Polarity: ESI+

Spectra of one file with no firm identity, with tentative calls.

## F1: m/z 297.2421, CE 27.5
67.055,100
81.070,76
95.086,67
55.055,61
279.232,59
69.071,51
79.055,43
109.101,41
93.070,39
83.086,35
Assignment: Tentatively the lipid FA 18:1;O2 (C18H34O4, [M+H-H2O]+).
Assigned peaks: 55.055 C4H7+; 67.055 C5H7+; 69.071 C5H9+; 79.055 C6H7+; 81.070 C6H9+; 83.086 C6H11+; 93.070 C7H9+; 95.086 C7H11+; 109.101 C8H13+ (C10H20O3 lost); 279.232 C18H31O2+ (H2O lost)

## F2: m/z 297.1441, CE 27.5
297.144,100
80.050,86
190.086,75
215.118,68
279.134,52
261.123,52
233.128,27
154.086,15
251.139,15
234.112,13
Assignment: Likely formula C14H20N2O5 ([M+H]+, ion C14H21N2O5+).
Assigned peaks: 80.050 C5H6N+; 154.086 C8H12NO2+ (C6H9NO3 lost); 190.086 C11H12NO2+ (C3H9NO3 lost); 215.118 C13H15N2O+ (CH6O4 lost); 233.128 C13H17N2O2+ (CH2O2 + H2O lost); 234.112 C13H16NO3+ (CH5NO2 lost); 251.139 C13H19N2O3+ (CH2O2 lost); 261.123 C14H17N2O3+ (2 H2O lost); 279.134 C14H19N2O4+ (H2O lost); 297.144 precursor

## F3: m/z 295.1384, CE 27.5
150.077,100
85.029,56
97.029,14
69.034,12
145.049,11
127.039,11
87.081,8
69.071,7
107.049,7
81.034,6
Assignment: Likely formula C12H22O8 ([M+H]+, ion C12H23O8+).
Assigned peaks: 69.034 C4H5O+; 69.071 C5H9+; 81.034 C5H5O+; 85.029 C4H5O2+; 87.081 C5H11O+; 97.029 C5H5O2+ (C7H18O6 lost); 107.049 C7H7O+ (C5H16O7 lost); 127.039 C6H7O3+ (C6H16O5 lost); 145.049 C6H9O4+ (C6H14O4 lost)

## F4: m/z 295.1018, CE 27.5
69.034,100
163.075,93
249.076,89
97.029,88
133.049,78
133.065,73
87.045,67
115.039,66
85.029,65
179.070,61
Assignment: Ion formula probably C11H19O9+.
Assigned peaks: 69.034 C4H5O+; 85.029 C4H5O2+; 87.045 C4H7O2+; 97.029 C5H5O2+ (C6H14O7 lost); 115.039 C5H7O3+ (C6H12O6 lost); 133.049 C5H9O4+ (C6H10O5 lost); 133.065 C9H9O+ (C2H10O8 lost); 163.075 C10H11O2+ (CH8O7 lost); 179.070 C10H11O3+ (CH8O6 lost)

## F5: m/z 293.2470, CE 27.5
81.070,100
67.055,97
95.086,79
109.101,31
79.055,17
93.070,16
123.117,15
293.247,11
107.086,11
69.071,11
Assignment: Tentatively the lipid FA 18:3 methyl ester (C19H32O2, [M+H]+).
Assigned peaks: 67.055 C5H7+; 69.071 C5H9+; 79.055 C6H7+; 81.070 C6H9+; 93.070 C7H9+; 95.086 C7H11+ (C12H22O2 lost); 107.086 C8H11+ (C11H22O2 lost); 109.101 C8H13+ (C11H20O2 lost); 123.117 C9H15+ (C10H18O2 lost); 293.247 precursor

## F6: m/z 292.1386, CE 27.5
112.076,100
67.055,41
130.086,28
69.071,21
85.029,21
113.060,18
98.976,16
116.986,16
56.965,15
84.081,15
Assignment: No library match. No confident formula. Mass differences fit C6H10O5 to 130.086, C6H12O6 to 112.076. Low-mass fragments fit 130.086 C6H12NO2+, 113.060 C6H9O2+, 112.076 C6H10NO+, 85.029 C4H5O2+, 84.081 C5H10N+.

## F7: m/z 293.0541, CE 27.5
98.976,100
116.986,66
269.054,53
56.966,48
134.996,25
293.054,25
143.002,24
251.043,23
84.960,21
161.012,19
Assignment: Reads as calcium adduct ion (CaC9H17O8+).

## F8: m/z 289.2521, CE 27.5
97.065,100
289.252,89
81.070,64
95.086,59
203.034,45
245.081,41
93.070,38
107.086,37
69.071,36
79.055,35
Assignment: Likely formula C20H32O ([M+H]+, ion C20H33O+).
Assigned peaks: 69.071 C5H9+; 79.055 C6H7+; 81.070 C6H9+; 93.070 C7H9+ (C13H24O lost); 95.086 C7H11+ (C13H22O lost); 97.065 C6H9O+ (C14H24 lost); 107.086 C8H11+ (C12H22O lost); 289.252 precursor

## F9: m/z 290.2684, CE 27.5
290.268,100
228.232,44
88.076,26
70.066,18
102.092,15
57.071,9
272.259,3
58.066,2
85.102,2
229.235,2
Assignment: Tentatively 2-[decyl-[2-(2-hydroxyethoxy)ethyl]amino]ethanol, CCCCCCCCCCN(CCO)CCOCCO or a related isomer (C16H35NO3, [M+H]+).
Assigned peaks: 57.071 C4H9+; 58.066 C3H8N+; 70.066 C4H8N+; 85.102 C6H13+; 88.076 C4H10NO+; 102.092 C5H12NO+ (C11H24O2 lost); 228.232 C14H30NO+ (C2H6O2 lost); 272.259 C16H34NO2+ (H2O lost); 290.268 precursor
Candidates for C16H35NO3 [M+H]+, with the chance of each: 2-[decyl-[2-(2-hydroxyethoxy)ethyl]amino]ethanol, CCCCCCCCCCN(CCO)CCOCCO (0.69); other (0.31)

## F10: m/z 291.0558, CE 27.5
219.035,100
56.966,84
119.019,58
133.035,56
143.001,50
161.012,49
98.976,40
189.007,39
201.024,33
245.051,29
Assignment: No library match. No confident formula. Mass differences fit CH2O2 to 245.051.

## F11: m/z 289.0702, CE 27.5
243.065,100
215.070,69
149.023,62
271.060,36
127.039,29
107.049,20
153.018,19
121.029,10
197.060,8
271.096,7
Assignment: [M+H]+ of C15H12O6, probably Dihydrokaempferol, O=C1c2c(O)cc(O)cc2OC(c2ccc(O)cc2)C1O.
Assigned peaks: 107.049 C7H7O+ (C8H6O5 lost); 121.029 C7H5O2+ (C8H8O4 lost); 127.039 C6H7O3+ (C9H6O3 lost); 149.023 C8H5O3+ (C7H8O3 lost); 153.018 C7H5O4+ (C8H8O2 lost); 197.060 C13H9O2+ (C2H4O4 lost); 215.070 C13H11O3+ (C2H2O3 lost); 243.065 C14H11O4+ (CH2O2 lost); 271.060 C15H11O5+ (H2O lost)
Candidates for C15H12O6 [M+H]+, with the chance of each: Dihydrokaempferol, O=C1c2c(O)cc(O)cc2OC(c2ccc(O)cc2)C1O (0.72); other (0.28)

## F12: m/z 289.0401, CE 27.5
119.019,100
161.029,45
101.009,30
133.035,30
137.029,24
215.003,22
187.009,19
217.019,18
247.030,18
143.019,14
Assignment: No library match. No confident formula. Mass differences fit C2H2O to 247.030.

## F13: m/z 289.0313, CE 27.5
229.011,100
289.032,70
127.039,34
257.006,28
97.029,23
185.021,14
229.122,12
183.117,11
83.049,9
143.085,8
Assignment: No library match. Ranked ion formulas (unconfirmed): C7H14O10P+ (score 0.57, explains 65%); C12H10NaO7+ (score 0.18, explains 68%); C10H13N2O4S2+ (score 0.14, explains 76%). If C7H14O10P+: fragments: 257.006 C6H10O9P+, 229.011 C5H10O8P+, 185.021 C4H10O6P+, 127.039 C6H7O3+, 97.029 C5H5O2+, 83.049 C5H7O+. Mass differences fit CH4O to 257.006, C2H4O2 to 229.011.

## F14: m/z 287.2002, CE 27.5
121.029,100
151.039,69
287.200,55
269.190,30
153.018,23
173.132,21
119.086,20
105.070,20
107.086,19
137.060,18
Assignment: Likely formula C19H26O2 ([M+H]+, ion C19H27O2+).
Assigned peaks: 105.070 C8H9+ (C11H18O2 lost); 107.086 C8H11+ (C11H16O2 lost); 119.086 C9H11+ (C10H16O2 lost); 121.029 C7H5O2+ (C12H22 lost); 137.060 C8H9O2+ (C11H18 lost); 173.132 C13H17+ (C6H10O2 lost); 269.190 C19H25O+ (H2O lost); 287.200 precursor

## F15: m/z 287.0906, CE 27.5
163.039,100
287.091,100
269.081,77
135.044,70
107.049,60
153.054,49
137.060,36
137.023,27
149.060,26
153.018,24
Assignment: Tentatively Vestitone, COc1ccc(C2COc3cc(O)ccc3C2=O)c(O)c1 or a related isomer (C16H14O5, [M+H]+).
Assigned peaks: 107.049 C7H7O+ (C9H8O4 lost); 135.044 C8H7O2+ (C8H8O3 lost); 137.023 C7H5O3+ (C9H10O2 lost); 137.060 C8H9O2+ (C8H6O3 lost); 149.060 C9H9O2+ (C7H6O3 lost); 153.018 C7H5O4+ (C9H10O lost); 153.054 C8H9O3+ (C8H6O2 lost); 163.039 C9H7O3+ (C7H8O2 lost); 269.081 C16H13O4+ (H2O lost); 287.091 precursor
Candidates for C16H14O5 [M+H]+, with the chance of each: Vestitone, COc1ccc(C2COc3cc(O)ccc3C2=O)c(O)c1 (0.41); 6alpha-Hydroxymedicarpin, COc1ccc2c(c1)OC1c3ccc(O)cc3OCC21O (0.06); other (0.53)

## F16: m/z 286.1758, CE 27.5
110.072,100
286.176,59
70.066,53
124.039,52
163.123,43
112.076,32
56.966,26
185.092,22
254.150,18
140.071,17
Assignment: Likely formula C13H23N3O4 ([M+H]+, ion C13H24N3O4+).
Assigned peaks: 70.066 C4H8N+; 110.072 C5H8N3+ (C8H16O4 lost); 124.039 C6H6NO2+ (C7H18N2O2 lost); 140.071 C7H10NO2+ (C6H14N2O2 lost); 163.123 C10H15N2+ (C3H9NO4 lost); 185.092 C8H13N2O3+ (C5H11NO lost); 254.150 C12H20N3O3+ (CH4O lost); 286.176 precursor

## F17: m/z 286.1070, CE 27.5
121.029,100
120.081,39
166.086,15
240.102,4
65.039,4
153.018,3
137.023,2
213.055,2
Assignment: Tentatively 2-[(2-hydroxybenzoyl)amino]-3-phenylpropanoic acid, O=C(NC(Cc1ccccc1)C(=O)O)c1ccccc1O (C16H15NO4, [M+H]+).
Assigned peaks: 120.081 C8H10N+ (C8H6O4 lost); 121.029 C7H5O2+ (C9H11NO2 lost); 166.086 C9H12NO2+ (C7H4O2 lost)
Candidates for C16H15NO4 [M+H]+, with the chance of each: 2-[(2-hydroxybenzoyl)amino]-3-phenylpropanoic acid, O=C(NC(Cc1ccccc1)C(=O)O)c1ccccc1O (0.59); other (0.41)

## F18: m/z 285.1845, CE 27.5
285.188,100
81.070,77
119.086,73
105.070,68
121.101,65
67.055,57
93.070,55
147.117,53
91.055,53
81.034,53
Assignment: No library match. Ranked ion formulas (unconfirmed): C19H25O2+ (score 0.91, explains 77%). If C19H25O2+: fragments: 147.117 C11H15+, 121.101 C9H13+, 119.086 C9H11+, 105.070 C8H9+, 93.070 C7H9+, 91.055 C7H7+, 81.070 C6H9+, 81.034 C5H5O+, 67.055 C5H7+.

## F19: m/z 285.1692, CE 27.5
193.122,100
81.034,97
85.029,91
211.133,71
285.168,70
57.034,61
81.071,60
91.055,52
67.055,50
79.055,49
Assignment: Likely formula C15H24O5 ([M+H]+, ion C15H25O5+).
Assigned peaks: 57.034 C3H5O+; 67.055 C5H7+; 79.055 C6H7+; 81.034 C5H5O+; 81.071 C6H9+; 85.029 C4H5O2+; 91.055 C7H7+ (C8H18O5 lost); 193.122 C12H17O2+ (C3H8O3 lost); 211.133 C12H19O3+ (C3H6O2 lost); 285.168 precursor
Candidates for C15H24O5 [M+H]+, with the chance of each: O=C(CCCCCCCc1ccco1)OCC(O)CO (in silico) (0.11); CCC=CCC1C(=O)CCC1CC(=O)OCC(O)CO (0.10); other (0.79)

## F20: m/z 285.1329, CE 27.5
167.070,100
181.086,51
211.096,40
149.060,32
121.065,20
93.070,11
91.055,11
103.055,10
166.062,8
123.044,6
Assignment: Likely formula C14H20O6 ([M+H]+, ion C14H21O6+).
Assigned peaks: 91.055 C7H7+ (C7H14O6 lost); 93.070 C7H9+ (C7H12O6 lost); 103.055 C8H7+ (C6H14O6 lost); 121.065 C8H9O+ (C6H12O5 lost); 123.044 C7H7O2+ (C7H14O4 lost); 149.060 C9H9O2+ (C5H12O4 lost); 167.070 C9H11O3+ (C5H10O3 lost); 181.086 C10H13O3+ (C4H8O3 lost); 211.096 C11H15O4+ (C3H6O2 lost)

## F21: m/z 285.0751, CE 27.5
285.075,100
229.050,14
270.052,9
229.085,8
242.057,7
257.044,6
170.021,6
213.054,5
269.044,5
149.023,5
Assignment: [M+H]+ of C16H12O5, probably biochanin A, COc1ccc(-c2coc3cc(O)cc(O)c3c2=O)cc1.
Assigned peaks: 149.023 C8H5O3+ (C8H8O2 lost); 170.021 C7H6O5+•; 213.054 C13H9O3+ (C3H4O2 lost); 229.050 C13H9O4+ (C3H4O lost); 229.085 C14H13O3+ (C2O2 lost); 242.057 C14H10O4+•; 257.044 C14H9O5+ (C2H4 lost); 269.044 C15H9O5+ (CH4 lost); 270.052 C15H10O5+•; 285.075 precursor
Candidates for C16H12O5 [M+H]+, with the chance of each: biochanin A, COc1ccc(-c2coc3cc(O)cc(O)c3c2=O)cc1 (0.78); COc1ccc(C=C2Oc3cc(O)cc(O)c3C2=O)cc1 (0.06); other (0.16)

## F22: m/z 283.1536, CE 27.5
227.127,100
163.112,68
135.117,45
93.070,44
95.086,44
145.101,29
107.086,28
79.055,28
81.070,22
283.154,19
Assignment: Likely formula C15H22O5 ([M+H]+, ion C15H23O5+).
Assigned peaks: 79.055 C6H7+; 81.070 C6H9+; 93.070 C7H9+ (C8H14O5 lost); 95.086 C7H11+ (C8H12O5 lost); 107.086 C8H11+ (C7H12O5 lost); 135.117 C10H15+ (C5H8O5 lost); 145.101 C11H13+ (C4H10O5 lost); 163.112 C11H15O+ (C4H8O4 lost); 227.127 C12H19O4+ (C3H4O lost); 283.154 precursor

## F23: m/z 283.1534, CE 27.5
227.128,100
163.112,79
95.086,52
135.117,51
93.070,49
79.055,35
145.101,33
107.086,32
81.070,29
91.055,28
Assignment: Likely formula C15H22O5 ([M+H]+, ion C15H23O5+).
Assigned peaks: 79.055 C6H7+; 81.070 C6H9+; 91.055 C7H7+ (C8H16O5 lost); 93.070 C7H9+ (C8H14O5 lost); 95.086 C7H11+ (C8H12O5 lost); 107.086 C8H11+ (C7H12O5 lost); 135.117 C10H15+ (C5H8O5 lost); 145.101 C11H13+ (C4H10O5 lost); 163.112 C11H15O+ (C4H8O4 lost); 227.128 C12H19O4+ (C3H4O lost)

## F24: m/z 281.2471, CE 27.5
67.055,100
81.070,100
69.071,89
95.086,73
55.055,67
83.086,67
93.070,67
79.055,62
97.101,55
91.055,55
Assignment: Ion formula C18H33O2+; adduct and structure open.
Assigned peaks: 55.055 C4H7+; 67.055 C5H7+; 69.071 C5H9+; 79.055 C6H7+; 81.070 C6H9+; 83.086 C6H11+ (C12H22O2 lost); 91.055 C7H7+ (C11H26O2 lost); 93.070 C7H9+ (C11H24O2 lost); 95.086 C7H11+ (C11H22O2 lost); 97.101 C7H13+ (C11H20O2 lost)

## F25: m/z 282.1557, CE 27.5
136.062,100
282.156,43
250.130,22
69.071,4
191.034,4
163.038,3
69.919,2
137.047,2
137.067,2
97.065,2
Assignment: Ion formula probably C12H20N5O3+.
Assigned peaks: 136.062 C5H6N5+ (C7H14O3 lost); 250.130 C11H16N5O2+ (CH4O lost); 282.156 precursor

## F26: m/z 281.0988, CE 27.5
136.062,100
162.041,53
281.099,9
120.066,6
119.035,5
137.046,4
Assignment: Tentatively 3-hydroxy-2-(7H-purin-6-ylcarbamoylamino)butanoic acid, CC(O)C(NC(=O)Nc1ncnc2nc[nH]c12)C(=O)O (C10H12N6O4, [M+H]+).
Assigned peaks: 119.035 C5H3N4+ (C5H10N2O4 lost); 120.066 C4H10NO3+ (C6H3N5O lost); 136.062 C5H6N5+ (C5H7NO4 lost); 162.041 C6H4N5O+ (C4H9NO3 lost); 281.099 precursor
Candidates for C10H12N6O4 [M+H]+, with the chance of each: 3-hydroxy-2-(7H-purin-6-ylcarbamoylamino)butanoic acid, CC(O)C(NC(=O)Nc1ncnc2nc[nH]c12)C(=O)O (0.66); other (0.34)

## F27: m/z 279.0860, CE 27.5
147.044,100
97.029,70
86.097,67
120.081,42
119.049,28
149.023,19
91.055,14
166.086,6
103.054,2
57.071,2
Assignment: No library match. No confident formula. Mass differences fit C5H8O4 to 147.044. Low-mass fragments fit 120.081 C8H10N+, 97.029 C5H5O2+, 91.055 C7H7+, 86.097 C5H12N+. Commonly read as 120.081 (phenylalanine immonium), 86.097 (leucine or isoleucine immonium), though other structures fit.

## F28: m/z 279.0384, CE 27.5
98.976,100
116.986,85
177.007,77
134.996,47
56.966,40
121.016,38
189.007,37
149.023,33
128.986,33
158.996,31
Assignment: Reads as calcium adduct ion (CaC8H15O8+).

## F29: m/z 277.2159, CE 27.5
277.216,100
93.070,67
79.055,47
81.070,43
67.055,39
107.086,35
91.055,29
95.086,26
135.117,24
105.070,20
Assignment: Tentatively the lipid FA 18:3;O (C18H30O3, [M+H-H2O]+).
Assigned peaks: 67.055 C5H7+; 79.055 C6H7+ (C12H22O2 lost); 81.070 C6H9+ (C12H20O2 lost); 91.055 C7H7+ (C11H22O2 lost); 93.070 C7H9+ (C11H20O2 lost); 95.086 C7H11+ (C11H18O2 lost); 105.070 C8H9+ (C10H20O2 lost); 107.086 C8H11+ (C10H18O2 lost); 135.117 C10H15+ (C8H14O2 lost); 277.216 precursor

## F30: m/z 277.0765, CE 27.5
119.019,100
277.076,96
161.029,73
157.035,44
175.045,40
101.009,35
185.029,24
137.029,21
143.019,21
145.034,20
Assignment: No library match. No confident formula. Mass differences fit C5H8O4 to 145.034.

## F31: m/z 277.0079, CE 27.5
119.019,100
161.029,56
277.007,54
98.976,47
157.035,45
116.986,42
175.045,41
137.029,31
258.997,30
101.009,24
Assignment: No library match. No confident formula. Mass differences fit H2O to 258.997.

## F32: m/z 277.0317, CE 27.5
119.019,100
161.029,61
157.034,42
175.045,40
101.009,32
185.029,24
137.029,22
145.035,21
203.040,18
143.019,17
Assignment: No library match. No confident formula.

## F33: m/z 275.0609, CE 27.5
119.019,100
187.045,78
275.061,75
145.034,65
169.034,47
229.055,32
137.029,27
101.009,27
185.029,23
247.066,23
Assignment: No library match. No confident formula. Mass differences fit CO to 247.066, CH2O2 to 229.055.

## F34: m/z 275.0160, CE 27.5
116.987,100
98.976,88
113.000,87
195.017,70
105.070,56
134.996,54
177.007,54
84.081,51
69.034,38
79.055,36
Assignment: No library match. No confident formula.
